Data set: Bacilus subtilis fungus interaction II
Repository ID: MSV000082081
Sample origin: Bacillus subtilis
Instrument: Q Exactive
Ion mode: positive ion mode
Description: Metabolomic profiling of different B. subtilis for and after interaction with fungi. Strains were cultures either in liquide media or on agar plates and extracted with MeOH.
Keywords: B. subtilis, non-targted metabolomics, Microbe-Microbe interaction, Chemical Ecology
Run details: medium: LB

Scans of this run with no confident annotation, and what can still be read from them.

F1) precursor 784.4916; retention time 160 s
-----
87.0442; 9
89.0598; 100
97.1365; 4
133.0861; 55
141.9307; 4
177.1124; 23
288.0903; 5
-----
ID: [M+NH4]+ of C34H70O18, probably HO-PEG17-OH, OCCOCCOCCOCCOCCOCCOCCOCCOCCOCCOCCOCCOCCOCCOCCOCCOCCO. Class: Organooxygen compounds.
Annotated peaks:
- 87.0442: C4H7O2+
- 89.0598: C4H9O2+ from *CCOCCO
- 133.0861: C6H13O3+ from *CCOCCOCCO
- 177.1124: C8H17O4+ from *CCOCCOCCOCCO
Possible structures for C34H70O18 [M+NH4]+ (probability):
- HO-PEG17-OH, OCCOCCOCCOCCOCCOCCOCCOCCOCCOCCOCCOCCOCCOCCOCCOCCOCCO, p=87%
- none of these, p=13%

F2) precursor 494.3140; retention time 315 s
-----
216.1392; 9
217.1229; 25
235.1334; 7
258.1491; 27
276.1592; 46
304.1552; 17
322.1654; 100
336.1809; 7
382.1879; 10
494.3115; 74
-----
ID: Formula candidates: C27H44NO7+ 0.20.

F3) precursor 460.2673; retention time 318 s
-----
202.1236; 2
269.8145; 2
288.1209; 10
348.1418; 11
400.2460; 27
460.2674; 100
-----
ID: Mass differences fit C2H4O2 to 400.2460. Formula candidates: C24H39NNaO6+ 0.20.

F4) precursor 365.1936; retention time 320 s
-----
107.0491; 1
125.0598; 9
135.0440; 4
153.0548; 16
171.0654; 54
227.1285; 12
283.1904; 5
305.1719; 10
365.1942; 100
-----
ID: C18H30NaO6+; most likely C18H30O6 as [M+Na]+. No structure assigned.
Annotated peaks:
- 125.0598: C7H9O2+
- 135.0440: C8H7O2+
- 153.0548: C8H9O3+
- 171.0654: C8H11O4+
- 227.1285: C12H19O4+
- 283.1904: C16H27O4+ loss of C2H3NaO2
- 305.1719: C16H26NaO4+ loss of C2H4O2
- 365.1942: C18H30NaO6+ precursor

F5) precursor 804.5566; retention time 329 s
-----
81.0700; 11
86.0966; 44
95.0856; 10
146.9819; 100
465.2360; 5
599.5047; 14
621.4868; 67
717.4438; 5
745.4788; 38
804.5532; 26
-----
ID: Tentatively the lipid PC 36:4 (C44H80NO8P, [M+Na]+). A better scan would help confirm this.
Annotated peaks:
- 81.0700: C6H9+
- 86.0966: C5H12N+
- 95.0856: C7H11+
- 146.9819: C2H5NaO4P+
- 717.4438: C39H67NaO8P+ loss of C5H13N
- 745.4788: C41H71NaO8P+ loss of C3H9N
- 804.5532: C44H80NNaO8P+ precursor

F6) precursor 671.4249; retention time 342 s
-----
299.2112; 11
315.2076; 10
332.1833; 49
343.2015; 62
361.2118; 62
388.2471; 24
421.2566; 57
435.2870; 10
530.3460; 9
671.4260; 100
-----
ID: Formula candidates: C36H60N2NaO8+ 0.16.

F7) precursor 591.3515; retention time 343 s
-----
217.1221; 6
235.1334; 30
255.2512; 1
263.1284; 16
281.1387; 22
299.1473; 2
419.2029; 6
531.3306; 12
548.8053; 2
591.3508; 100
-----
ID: Mass differences fit C2H4O2 to 531.3306. Formula candidates: C31H52NaO9+ 0.46.

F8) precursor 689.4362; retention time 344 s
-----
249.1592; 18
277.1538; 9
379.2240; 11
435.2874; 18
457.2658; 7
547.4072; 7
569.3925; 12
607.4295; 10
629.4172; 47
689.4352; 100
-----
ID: Best ion formula, uncertain: C36H62N2NaO9+.
Annotated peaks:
- 249.1592: C14H21N2O2+
- 547.4072: C30H56N2NaO5+
- 569.3925: C32H54N2NaO5+
- 689.4352: C36H62N2NaO9+ precursor

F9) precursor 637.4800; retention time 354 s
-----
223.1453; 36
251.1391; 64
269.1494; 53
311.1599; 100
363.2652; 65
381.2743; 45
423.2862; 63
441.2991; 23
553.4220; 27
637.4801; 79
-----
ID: C36H65N2O7+; most likely C36H64N2O7 as [M+H]+. No structure assigned. Another ion of the same compound would help confirm this.
Annotated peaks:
- 223.1453: C12H19N2O2+
- 251.1391: C13H19N2O3+
- 269.1494: C13H21N2O4+
- 311.1599: C15H23N2O5+
- 363.2652: C21H35N2O3+
- 381.2743: C21H37N2O4+
- 423.2862: C23H39N2O5+
- 553.4220: C31H57N2O6+ loss of C5H8O
- 637.4801: C36H65N2O7+ precursor

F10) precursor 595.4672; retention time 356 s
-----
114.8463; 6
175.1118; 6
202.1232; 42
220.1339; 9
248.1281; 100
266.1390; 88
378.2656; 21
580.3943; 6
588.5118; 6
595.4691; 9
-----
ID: Formula candidates: C34H63N2O6+ 0.14.

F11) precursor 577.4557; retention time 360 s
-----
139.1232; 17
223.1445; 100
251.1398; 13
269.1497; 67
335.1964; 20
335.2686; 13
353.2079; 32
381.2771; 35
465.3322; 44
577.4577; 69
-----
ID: By mass alone: 139.1232 C8H15N2+. Formula candidates: C34H61N2O5+ 0.14.

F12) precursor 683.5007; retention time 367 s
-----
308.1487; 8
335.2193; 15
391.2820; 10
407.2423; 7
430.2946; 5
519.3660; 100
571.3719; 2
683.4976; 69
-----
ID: Formula candidates: C41H67N2O6+ 0.30.

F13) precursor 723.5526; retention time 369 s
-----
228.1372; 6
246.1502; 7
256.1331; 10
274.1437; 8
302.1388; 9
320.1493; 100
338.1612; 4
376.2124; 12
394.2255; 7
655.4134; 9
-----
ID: Formula candidates: C41H75N2O8+ 0.56. Assuming C41H75N2O8+: main product ions: 376.2124 C21H30NO5+, 338.1612 C17H24NO6+, 320.1493 C17H22NO5+, 302.1388 C17H20NO4+, 274.1437 C16H20NO3+, 256.1331 C16H18NO2+, 246.1502 C15H20NO2+.

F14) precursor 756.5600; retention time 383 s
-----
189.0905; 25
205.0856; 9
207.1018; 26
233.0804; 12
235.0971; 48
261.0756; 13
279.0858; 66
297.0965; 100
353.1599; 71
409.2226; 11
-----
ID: Formula candidates: C40H79NNaO10+ 0.14.

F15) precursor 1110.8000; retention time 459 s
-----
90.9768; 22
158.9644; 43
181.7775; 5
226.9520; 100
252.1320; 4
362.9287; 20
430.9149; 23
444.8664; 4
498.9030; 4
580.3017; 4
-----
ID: Likely salt cluster ion: C16H12O28F6Na15+.

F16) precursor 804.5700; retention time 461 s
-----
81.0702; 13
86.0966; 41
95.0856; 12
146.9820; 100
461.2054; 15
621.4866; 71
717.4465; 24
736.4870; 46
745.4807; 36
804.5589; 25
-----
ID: By mass alone: 95.0856 C7H11+, 86.0966 C5H12N+, 81.0702 C6H9+. Commonly read as 86.0966 (leucine or isoleucine immonium), though other structures fit.
